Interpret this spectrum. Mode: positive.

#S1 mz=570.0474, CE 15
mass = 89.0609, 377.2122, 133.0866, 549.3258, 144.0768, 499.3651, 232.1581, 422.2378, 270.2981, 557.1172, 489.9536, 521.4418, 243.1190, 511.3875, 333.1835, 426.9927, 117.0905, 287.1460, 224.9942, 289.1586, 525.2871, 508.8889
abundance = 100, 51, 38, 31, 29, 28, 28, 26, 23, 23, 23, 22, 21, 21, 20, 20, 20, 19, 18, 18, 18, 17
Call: No confident formula. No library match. The spectrum may be mixed. It comes off at 10.4 min.

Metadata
Mass spectrometer: Waters SYNAPT G2-S
